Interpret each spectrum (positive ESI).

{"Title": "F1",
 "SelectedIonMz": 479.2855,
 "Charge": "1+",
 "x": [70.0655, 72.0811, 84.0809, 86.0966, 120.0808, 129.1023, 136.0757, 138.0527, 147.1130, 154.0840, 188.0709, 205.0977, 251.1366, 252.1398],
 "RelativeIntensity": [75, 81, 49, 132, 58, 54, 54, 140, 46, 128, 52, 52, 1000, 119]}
Ion formula probably C22H40N4NaO6+. A better scan would help confirm this. (p = 0.89). Elutes at 1.0 min.
Assigned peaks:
  m/z 70.0655 C4H8N+
  m/z 72.0811 C4H10N+
  m/z 84.0809 C5H10N+
  m/z 86.0966 C5H12N+
  m/z 136.0757 C8H10NO+
  m/z 138.0527 C5H9NNaO2+
  m/z 147.1130 C6H15N2O2+
  m/z 154.0840 C6H13NNaO2+
  m/z 188.0709 C11H10NO2+
  m/z 251.1366 C11H20N2NaO3+

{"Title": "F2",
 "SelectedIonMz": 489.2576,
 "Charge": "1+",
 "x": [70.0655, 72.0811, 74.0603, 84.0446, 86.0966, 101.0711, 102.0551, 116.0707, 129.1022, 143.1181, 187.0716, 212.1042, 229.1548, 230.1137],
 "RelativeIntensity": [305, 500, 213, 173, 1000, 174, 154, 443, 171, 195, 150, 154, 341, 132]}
By mass alone: 116.0707 C5H10NO2+, 102.0551 C4H8NO2+, 101.0711 C4H9N2O+, 86.0966 C5H12N+, 84.0446 C4H6NO+, 74.0603 C3H8NO+, 72.0811 C4H10N+, 70.0655 C4H8N+. Often a marker: 86.0966 (leucine or isoleucine immonium), 84.0446 (glutamate or glutamine fragment), 70.0655 (proline immonium); isomers are possible. Formula candidates: C26H37N2O7+ (score 0.09, explains 100%). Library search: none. Elutes at 1.0 min.

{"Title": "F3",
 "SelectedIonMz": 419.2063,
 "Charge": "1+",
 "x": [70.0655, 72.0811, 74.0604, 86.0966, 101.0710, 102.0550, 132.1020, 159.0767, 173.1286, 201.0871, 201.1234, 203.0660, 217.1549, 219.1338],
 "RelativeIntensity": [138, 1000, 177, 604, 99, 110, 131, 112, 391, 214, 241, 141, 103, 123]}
By mass alone: 102.0550 C4H8NO2+, 101.0710 C4H9N2O+, 86.0966 C5H12N+, 74.0604 C3H8NO+, 72.0811 C4H10N+, 70.0655 C4H8N+. Often a marker: 86.0966 (leucine or isoleucine immonium); isomers are possible. No confident formula. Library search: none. Elutes at 1.1 min.

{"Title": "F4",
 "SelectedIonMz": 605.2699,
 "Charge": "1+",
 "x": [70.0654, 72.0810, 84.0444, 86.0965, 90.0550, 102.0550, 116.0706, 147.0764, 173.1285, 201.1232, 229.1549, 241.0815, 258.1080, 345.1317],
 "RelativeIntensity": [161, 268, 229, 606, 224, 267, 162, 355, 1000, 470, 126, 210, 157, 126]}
By mass alone: 147.0764 C5H11N2O3+, 116.0706 C5H10NO2+, 102.0550 C4H8NO2+, 90.0550 C3H8NO2+, 86.0965 C5H12N+, 84.0444 C4H6NO+, 72.0810 C4H10N+, 70.0654 C4H8N+. Often a marker: 86.0965 (leucine or isoleucine immonium), 84.0444 (glutamate or glutamine fragment), 70.0654 (proline immonium); isomers are possible. Formula candidates: C30H41N2O11+ (score 0.08, explains 92%). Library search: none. Elutes at 1.1 min.

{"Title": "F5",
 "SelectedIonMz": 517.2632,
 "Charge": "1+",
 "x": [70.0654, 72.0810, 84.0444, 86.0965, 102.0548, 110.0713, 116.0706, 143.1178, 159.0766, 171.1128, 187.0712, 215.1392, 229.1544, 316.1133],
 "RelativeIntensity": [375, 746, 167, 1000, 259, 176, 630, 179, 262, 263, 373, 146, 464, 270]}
By mass alone: 116.0706 C5H10NO2+, 102.0548 C4H8NO2+, 86.0965 C5H12N+, 84.0444 C4H6NO+, 72.0810 C4H10N+, 70.0654 C4H8N+. Often a marker: 86.0965 (leucine or isoleucine immonium), 84.0444 (glutamate or glutamine fragment), 70.0654 (proline immonium); isomers are possible. No confident formula. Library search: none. Elutes at 1.1 min.

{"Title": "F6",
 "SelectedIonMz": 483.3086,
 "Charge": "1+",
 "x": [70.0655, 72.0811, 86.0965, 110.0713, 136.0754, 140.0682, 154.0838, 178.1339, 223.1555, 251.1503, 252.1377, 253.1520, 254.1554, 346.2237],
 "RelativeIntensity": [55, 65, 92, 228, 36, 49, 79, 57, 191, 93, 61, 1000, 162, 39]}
By mass alone: 86.0965 C5H12N+, 72.0811 C4H10N+, 70.0655 C4H8N+. No confident formula. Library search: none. Elutes at 1.1 min.

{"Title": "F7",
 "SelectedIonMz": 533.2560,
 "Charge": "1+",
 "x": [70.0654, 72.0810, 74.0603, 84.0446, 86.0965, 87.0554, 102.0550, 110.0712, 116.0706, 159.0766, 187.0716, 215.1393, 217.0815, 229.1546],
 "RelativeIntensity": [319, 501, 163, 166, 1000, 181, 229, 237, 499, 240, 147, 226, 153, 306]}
By mass alone: 159.0766 C6H11N2O3+, 116.0706 C5H10NO2+, 102.0550 C4H8NO2+, 87.0554 C3H7N2O+, 86.0965 C5H12N+, 84.0446 C4H6NO+, 74.0603 C3H8NO+, 72.0810 C4H10N+, 70.0654 C4H8N+. Often a marker: 86.0965 (leucine or isoleucine immonium), 84.0446 (glutamate or glutamine fragment), 70.0654 (proline immonium); isomers are possible. No confident formula. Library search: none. Elutes at 1.1 min.

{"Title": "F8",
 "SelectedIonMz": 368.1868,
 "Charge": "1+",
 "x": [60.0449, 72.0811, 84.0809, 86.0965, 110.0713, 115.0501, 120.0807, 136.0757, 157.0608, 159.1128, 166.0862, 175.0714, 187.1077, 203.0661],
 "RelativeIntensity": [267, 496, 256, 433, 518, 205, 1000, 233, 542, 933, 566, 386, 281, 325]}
By mass alone: 157.0608 C6H9N2O3+, 115.0501 C4H7N2O2+, 86.0965 C5H12N+, 84.0809 C5H10N+, 72.0811 C4H10N+, 60.0449 C2H6NO+. Often a marker: 86.0965 (leucine or isoleucine immonium), 84.0809 (lysine or pipecolate immonium); isomers are possible. No confident formula. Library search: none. Elutes at 1.2 min.

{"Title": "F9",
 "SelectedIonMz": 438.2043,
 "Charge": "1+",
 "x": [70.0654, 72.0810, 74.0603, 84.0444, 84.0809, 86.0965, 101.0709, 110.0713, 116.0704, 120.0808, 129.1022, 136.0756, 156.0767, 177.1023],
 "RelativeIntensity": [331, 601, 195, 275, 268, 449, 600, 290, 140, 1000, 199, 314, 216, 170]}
By mass alone: 116.0704 C5H10NO2+, 101.0709 C4H9N2O+, 86.0965 C5H12N+, 84.0809 C5H10N+, 84.0444 C4H6NO+, 74.0603 C3H8NO+, 72.0810 C4H10N+, 70.0654 C4H8N+. Often a marker: 86.0965 (leucine or isoleucine immonium), 84.0809 (lysine or pipecolate immonium), 84.0444 (glutamate or glutamine fragment); isomers are possible. No confident formula. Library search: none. Elutes at 1.2 min.

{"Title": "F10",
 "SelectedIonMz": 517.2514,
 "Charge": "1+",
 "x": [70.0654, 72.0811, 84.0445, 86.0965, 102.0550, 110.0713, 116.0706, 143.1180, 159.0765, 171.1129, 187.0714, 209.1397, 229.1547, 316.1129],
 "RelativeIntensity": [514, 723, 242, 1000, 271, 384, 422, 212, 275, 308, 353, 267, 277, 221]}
By mass alone: 159.0765 C6H11N2O3+, 116.0706 C5H10NO2+, 102.0550 C4H8NO2+, 86.0965 C5H12N+, 84.0445 C4H6NO+, 72.0811 C4H10N+, 70.0654 C4H8N+. Often a marker: 86.0965 (leucine or isoleucine immonium), 84.0445 (glutamate or glutamine fragment), 70.0654 (proline immonium); isomers are possible. No confident formula. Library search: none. Elutes at 1.2 min.

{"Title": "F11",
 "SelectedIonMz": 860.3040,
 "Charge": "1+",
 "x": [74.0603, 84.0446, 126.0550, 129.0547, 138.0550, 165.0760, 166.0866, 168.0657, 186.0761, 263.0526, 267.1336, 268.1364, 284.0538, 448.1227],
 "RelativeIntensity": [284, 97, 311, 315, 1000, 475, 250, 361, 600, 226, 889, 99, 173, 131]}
By mass alone: 84.0446 C4H6NO+, 74.0603 C3H8NO+. No confident formula. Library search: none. Elutes at 1.2 min.

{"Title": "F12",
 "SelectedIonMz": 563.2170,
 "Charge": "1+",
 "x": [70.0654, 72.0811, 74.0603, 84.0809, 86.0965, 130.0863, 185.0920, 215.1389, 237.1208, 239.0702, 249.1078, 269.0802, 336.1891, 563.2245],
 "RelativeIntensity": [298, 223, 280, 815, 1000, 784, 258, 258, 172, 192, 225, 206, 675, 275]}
By mass alone: 86.0965 C5H12N+, 84.0809 C5H10N+, 74.0603 C3H8NO+, 72.0811 C4H10N+, 70.0654 C4H8N+. Often a marker: 86.0965 (leucine or isoleucine immonium), 84.0809 (lysine or pipecolate immonium), 70.0654 (proline immonium); isomers are possible. Formula candidates: C34H31N2O6+ (score 0.31, explains 100%). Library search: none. Elutes at 1.2 min.

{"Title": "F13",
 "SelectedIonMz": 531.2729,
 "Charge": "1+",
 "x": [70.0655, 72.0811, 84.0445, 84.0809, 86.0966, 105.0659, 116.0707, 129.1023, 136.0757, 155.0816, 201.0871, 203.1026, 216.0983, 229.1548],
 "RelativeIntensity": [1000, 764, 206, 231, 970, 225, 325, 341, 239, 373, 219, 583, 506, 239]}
By mass alone: 116.0707 C5H10NO2+, 105.0659 C3H9N2O2+, 86.0966 C5H12N+, 84.0809 C5H10N+, 84.0445 C4H6NO+, 72.0811 C4H10N+, 70.0655 C4H8N+. Often a marker: 86.0966 (leucine or isoleucine immonium), 84.0809 (lysine or pipecolate immonium), 84.0445 (glutamate or glutamine fragment); isomers are possible. Formula candidates: C25H43N2O8S+ (score 0.09, explains 100%). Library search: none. Elutes at 1.3 min.

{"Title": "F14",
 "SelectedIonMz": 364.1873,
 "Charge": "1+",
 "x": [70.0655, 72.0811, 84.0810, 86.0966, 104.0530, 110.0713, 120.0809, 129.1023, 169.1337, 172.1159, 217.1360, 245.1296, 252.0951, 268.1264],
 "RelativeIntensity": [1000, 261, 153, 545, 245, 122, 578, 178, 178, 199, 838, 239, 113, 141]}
Ion formula probably C15H30N3O5S+. (p = 0.70). Elutes at 1.3 min.
Assigned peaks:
  m/z 70.0655 C4H8N+
  m/z 72.0811 C4H10N+
  m/z 84.0810 C5H10N+
  m/z 86.0966 C5H12N+
  m/z 104.0530 C4H10NS+
  m/z 110.0713 C5H8N3+
  m/z 169.1337 C9H17N2O+
  m/z 172.1159 C9H18NS+
  m/z 217.1360 C10H21N2OS+
  m/z 245.1296 C14H17N2O2+

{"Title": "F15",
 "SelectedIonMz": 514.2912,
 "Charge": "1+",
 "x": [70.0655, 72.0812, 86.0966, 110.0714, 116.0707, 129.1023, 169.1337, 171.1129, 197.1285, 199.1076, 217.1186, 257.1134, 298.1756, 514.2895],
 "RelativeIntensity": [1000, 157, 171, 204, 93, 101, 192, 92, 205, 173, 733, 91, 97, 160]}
By mass alone: 116.0707 C5H10NO2+, 86.0966 C5H12N+, 72.0812 C4H10N+, 70.0655 C4H8N+. Often a marker: 86.0966 (leucine or isoleucine immonium), 70.0655 (proline immonium); isomers are possible. Formula candidates: C28H40N3O6+ (score 0.15, explains 97%). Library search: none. Elutes at 1.3 min.

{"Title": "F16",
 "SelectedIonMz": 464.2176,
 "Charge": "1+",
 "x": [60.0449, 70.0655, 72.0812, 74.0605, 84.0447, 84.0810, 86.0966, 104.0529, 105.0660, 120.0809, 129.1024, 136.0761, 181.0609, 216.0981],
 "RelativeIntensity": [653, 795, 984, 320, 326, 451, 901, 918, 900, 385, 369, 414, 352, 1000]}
By mass alone: 136.0761 C8H10NO+, 105.0660 C3H9N2O2+, 86.0966 C5H12N+, 84.0810 C5H10N+, 84.0447 C4H6NO+, 74.0605 C3H8NO+, 72.0812 C4H10N+, 70.0655 C4H8N+, 60.0449 C2H6NO+. Often a marker: 136.0761 (tyrosine immonium), 86.0966 (leucine or isoleucine immonium), 84.0810 (lysine or pipecolate immonium); isomers are possible. No confident formula. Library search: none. Elutes at 1.3 min.

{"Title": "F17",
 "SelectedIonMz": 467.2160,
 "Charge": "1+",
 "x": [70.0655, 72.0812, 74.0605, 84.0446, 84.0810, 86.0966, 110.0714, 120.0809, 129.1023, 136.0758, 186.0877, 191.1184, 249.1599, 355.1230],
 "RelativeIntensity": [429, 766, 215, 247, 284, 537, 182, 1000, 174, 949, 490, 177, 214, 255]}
By mass alone: 86.0966 C5H12N+, 84.0810 C5H10N+, 84.0446 C4H6NO+, 74.0605 C3H8NO+, 72.0812 C4H10N+, 70.0655 C4H8N+. Often a marker: 86.0966 (leucine or isoleucine immonium), 84.0810 (lysine or pipecolate immonium), 84.0446 (glutamate or glutamine fragment); isomers are possible. Formula candidates: C26H31N2O6+ (score 0.19, explains 91%). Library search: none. Elutes at 1.3 min.

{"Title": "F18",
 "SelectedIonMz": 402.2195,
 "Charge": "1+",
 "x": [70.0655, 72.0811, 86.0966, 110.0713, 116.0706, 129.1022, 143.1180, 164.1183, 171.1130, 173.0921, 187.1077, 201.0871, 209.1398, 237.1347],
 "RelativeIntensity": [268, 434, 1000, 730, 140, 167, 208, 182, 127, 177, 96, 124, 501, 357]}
By mass alone: 116.0706 C5H10NO2+, 86.0966 C5H12N+, 72.0811 C4H10N+, 70.0655 C4H8N+. Often a marker: 86.0966 (leucine or isoleucine immonium), 70.0655 (proline immonium); isomers are possible. No confident formula. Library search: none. Elutes at 1.4 min.

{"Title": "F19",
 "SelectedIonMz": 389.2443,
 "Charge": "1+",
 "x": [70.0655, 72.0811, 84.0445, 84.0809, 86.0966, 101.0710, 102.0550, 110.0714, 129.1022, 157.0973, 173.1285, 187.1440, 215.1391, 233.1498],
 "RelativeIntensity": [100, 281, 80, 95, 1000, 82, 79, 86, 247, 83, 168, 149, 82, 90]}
By mass alone: 102.0550 C4H8NO2+, 101.0710 C4H9N2O+, 86.0966 C5H12N+, 84.0809 C5H10N+, 84.0445 C4H6NO+, 72.0811 C4H10N+, 70.0655 C4H8N+. Often a marker: 86.0966 (leucine or isoleucine immonium); isomers are possible. Formula candidates: C22H33N2O4+ (score 0.22, explains 92%). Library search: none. Elutes at 1.4 min.

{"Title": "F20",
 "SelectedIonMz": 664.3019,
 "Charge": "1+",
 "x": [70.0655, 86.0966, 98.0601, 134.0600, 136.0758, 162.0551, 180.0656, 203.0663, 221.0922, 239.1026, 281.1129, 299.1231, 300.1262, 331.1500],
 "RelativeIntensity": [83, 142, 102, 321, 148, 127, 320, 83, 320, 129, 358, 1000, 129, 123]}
By mass alone: 86.0966 C5H12N+, 70.0655 C4H8N+. No confident formula. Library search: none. Elutes at 1.4 min.

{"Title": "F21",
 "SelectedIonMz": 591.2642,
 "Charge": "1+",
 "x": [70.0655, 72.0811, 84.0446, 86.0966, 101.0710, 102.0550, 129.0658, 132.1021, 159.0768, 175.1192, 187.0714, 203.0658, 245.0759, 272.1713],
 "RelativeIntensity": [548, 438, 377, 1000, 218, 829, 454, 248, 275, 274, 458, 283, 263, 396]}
By mass alone: 132.1021 C6H14NO2+, 129.0658 C5H9N2O2+, 102.0550 C4H8NO2+, 101.0710 C4H9N2O+, 86.0966 C5H12N+, 84.0446 C4H6NO+, 72.0811 C4H10N+, 70.0655 C4H8N+. Often a marker: 86.0966 (leucine or isoleucine immonium), 84.0446 (glutamate or glutamine fragment), 70.0655 (proline immonium); isomers are possible. No confident formula. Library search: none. Elutes at 1.4 min.

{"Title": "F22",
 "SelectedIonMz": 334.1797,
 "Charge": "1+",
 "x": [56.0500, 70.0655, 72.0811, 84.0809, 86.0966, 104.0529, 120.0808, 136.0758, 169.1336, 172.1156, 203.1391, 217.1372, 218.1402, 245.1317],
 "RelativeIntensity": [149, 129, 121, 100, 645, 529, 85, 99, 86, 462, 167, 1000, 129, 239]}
Tentatively Met-Leu-Ala, CSCCC(N)C(=O)NC(CC(C)C)C(=O)NC(C)C(=O)O or a related isomer (C14H27N3O4S, [M+H]+). (p = 0.51). Elutes at 1.5 min.
Chance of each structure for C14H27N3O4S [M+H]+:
  Met-Leu-Ala, CSCCC(N)C(=O)NC(CC(C)C)C(=O)NC(C)C(=O)O: 0.14
  Met-Ile-Ala, CCC(C)C(NC(=O)C(N)CCSC)C(=O)NC(C)C(=O)O: 0.09
  not listed: 0.77
Assigned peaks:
  m/z 56.0500 C3H6N+
  m/z 70.0655 C4H8N+
  m/z 72.0811 C4H10N+
  m/z 84.0809 C5H10N+
  m/z 86.0966 C5H12N+
  m/z 104.0529 C4H10NS+
  m/z 136.0758 C8H10NO+
  m/z 169.1336 C9H17N2O+
  m/z 172.1156 C9H18NS+
  m/z 203.1391 C9H19N2O3+
  m/z 217.1372 C10H21N2OS+
  m/z 245.1317 C11H21N2O2S+

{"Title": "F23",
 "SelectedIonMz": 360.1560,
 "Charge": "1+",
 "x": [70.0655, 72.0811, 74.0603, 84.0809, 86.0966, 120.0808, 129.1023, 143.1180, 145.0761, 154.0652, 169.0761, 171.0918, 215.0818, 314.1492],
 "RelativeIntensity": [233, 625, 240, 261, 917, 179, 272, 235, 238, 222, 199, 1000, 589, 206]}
Ion C18H22N3O5+, likely [M+H]+ of C18H21N3O5; structure open. (p = 0.90). Elutes at 1.5 min.
Chance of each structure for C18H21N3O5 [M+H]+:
  CC(C)C(NC(=O)C1Cc2c([nH]c3ccccc23)C(C(=O)O)N1)C(=O)O (in silico): 0.10
  not listed: 0.90
Assigned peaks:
  m/z 70.0655 C4H8N+
  m/z 72.0811 C4H10N+
  m/z 74.0603 C3H8NO+
  m/z 84.0809 C5H10N+
  m/z 86.0966 C5H12N+
  m/z 143.1180 C7H15N2O+
  m/z 145.0761 C9H9N2+
  m/z 154.0652 C11H8N+
  m/z 169.0761 C11H9N2+
  m/z 171.0918 C11H11N2+
  m/z 215.0818 C12H11N2O2+
  m/z 314.1492 C17H20N3O3+

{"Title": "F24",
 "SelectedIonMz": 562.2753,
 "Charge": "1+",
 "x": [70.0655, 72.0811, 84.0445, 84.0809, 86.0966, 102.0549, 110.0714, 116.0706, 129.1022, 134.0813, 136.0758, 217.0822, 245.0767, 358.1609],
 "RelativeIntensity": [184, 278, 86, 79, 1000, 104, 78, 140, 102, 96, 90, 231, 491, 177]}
Ion formula probably C23H40N5O11+. This spectrum alone may not be enough to confirm it. (p = 0.52). Elutes at 1.5 min.
Assigned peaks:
  m/z 70.0655 C4H8N+
  m/z 72.0811 C4H10N+
  m/z 84.0445 C4H6NO+
  m/z 84.0809 C5H10N+
  m/z 86.0966 C5H12N+
  m/z 102.0549 C4H8NO2+
  m/z 110.0714 C5H8N3+
  m/z 116.0706 C5H10NO2+
  m/z 134.0813 C5H12NO3+
  m/z 136.0758 C8H10NO+
  m/z 217.0822 C8H13N2O5+
  m/z 245.0767 C9H13N2O6+
  m/z 358.1609 C15H24N3O7+

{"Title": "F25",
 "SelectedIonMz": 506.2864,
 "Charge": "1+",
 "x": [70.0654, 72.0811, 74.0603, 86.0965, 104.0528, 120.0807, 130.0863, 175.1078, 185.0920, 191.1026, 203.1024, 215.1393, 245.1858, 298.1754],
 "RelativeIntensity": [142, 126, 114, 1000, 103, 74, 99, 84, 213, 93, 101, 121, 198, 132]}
Ion formula probably C26H40N3O7+. This spectrum alone may not be enough to confirm it. (p = 0.72). Elutes at 1.5 min.
Assigned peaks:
  m/z 70.0654 C4H8N+
  m/z 72.0811 C4H10N+
  m/z 74.0603 C3H8NO+
  m/z 86.0965 C5H12N+
  m/z 130.0863 C6H12NO2+
  m/z 175.1078 C7H15N2O3+
  m/z 185.0920 C8H13N2O3+
  m/z 191.1026 C7H15N2O4+
  m/z 203.1024 C8H15N2O4+
  m/z 215.1393 C10H19N2O3+
  m/z 245.1858 C12H25N2O3+
  m/z 298.1754 C14H24N3O4+

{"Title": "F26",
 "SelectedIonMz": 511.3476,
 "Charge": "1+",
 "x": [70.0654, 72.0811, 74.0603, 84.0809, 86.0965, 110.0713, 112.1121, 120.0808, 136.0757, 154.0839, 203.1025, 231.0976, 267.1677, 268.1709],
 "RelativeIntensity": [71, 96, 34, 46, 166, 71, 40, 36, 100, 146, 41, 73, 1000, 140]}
Tentatively Leucylleucine, CC(C)CC(N)C(=O)NC(CC(C)C)C(=O)O or a related isomer (C12H24N2O3, [2M+Na]+). Likely class: Carboxylic acids and derivatives. This ion alone may not settle the call. (p = 0.53). Elutes at 1.6 min.
Assigned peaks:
  m/z 70.0654 C4H8N+
  m/z 72.0811 C4H10N+
  m/z 84.0809 C5H10N+
  m/z 86.0965 C5H12N+
  m/z 110.0713 C5H8N3+
  m/z 136.0757 C8H10NO+
  m/z 154.0839 C6H13NNaO2+
  m/z 203.1025 C8H15N2O4+
  m/z 231.0976 C9H15N2O5+

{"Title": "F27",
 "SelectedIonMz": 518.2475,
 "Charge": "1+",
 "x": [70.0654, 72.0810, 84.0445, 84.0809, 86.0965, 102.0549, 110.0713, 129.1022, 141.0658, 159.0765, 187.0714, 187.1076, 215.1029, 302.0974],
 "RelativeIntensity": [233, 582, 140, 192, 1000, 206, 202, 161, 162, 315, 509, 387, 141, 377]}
By mass alone: 159.0765 C6H11N2O3+, 141.0658 C6H9N2O2+, 102.0549 C4H8NO2+, 86.0965 C5H12N+, 84.0809 C5H10N+, 84.0445 C4H6NO+, 72.0810 C4H10N+, 70.0654 C4H8N+. Often a marker: 86.0965 (leucine or isoleucine immonium), 84.0809 (lysine or pipecolate immonium), 70.0654 (proline immonium); isomers are possible. No confident formula. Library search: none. Elutes at 1.6 min.

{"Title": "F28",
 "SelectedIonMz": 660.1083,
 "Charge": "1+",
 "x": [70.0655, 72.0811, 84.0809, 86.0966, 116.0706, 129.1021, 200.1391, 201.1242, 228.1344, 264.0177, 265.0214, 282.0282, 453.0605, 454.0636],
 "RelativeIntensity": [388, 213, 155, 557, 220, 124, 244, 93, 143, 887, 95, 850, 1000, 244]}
By mass alone: 116.0706 C5H10NO2+, 86.0966 C5H12N+, 84.0809 C5H10N+, 72.0811 C4H10N+, 70.0655 C4H8N+. Often a marker: 86.0966 (leucine or isoleucine immonium), 84.0809 (lysine or pipecolate immonium), 70.0655 (proline immonium); isomers are possible. No confident formula. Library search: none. Elutes at 1.6 min.

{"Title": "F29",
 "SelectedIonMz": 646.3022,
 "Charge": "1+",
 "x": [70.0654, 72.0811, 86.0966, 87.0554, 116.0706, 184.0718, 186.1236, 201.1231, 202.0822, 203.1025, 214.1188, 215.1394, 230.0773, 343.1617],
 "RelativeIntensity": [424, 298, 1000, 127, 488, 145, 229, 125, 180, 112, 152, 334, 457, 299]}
Ion C26H44N7O12+, likely [M+H]+ of C26H43N7O12; structure open. (p = 0.88). Elutes at 1.7 min.
Assigned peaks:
  m/z 70.0654 C4H8N+
  m/z 72.0811 C4H10N+
  m/z 86.0966 C5H12N+
  m/z 87.0554 C3H7N2O+
  m/z 116.0706 C5H10NO2+
  m/z 184.0718 C7H10N3O3+
  m/z 186.1236 C8H16N3O2+
  m/z 201.1231 C9H17N2O3+
  m/z 202.0822 C7H12N3O4+
  m/z 203.1025 C8H15N2O4+
  m/z 214.1188 C9H16N3O3+
  m/z 215.1394 C10H19N2O3+

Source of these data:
Organism: Mus musculus
Acquired on: Q Exactive
Study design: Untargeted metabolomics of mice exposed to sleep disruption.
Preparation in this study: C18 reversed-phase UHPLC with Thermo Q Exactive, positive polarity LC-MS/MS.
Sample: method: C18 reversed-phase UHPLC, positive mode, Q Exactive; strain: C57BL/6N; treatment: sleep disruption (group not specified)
Dataset: ONR MouseStudy
Repository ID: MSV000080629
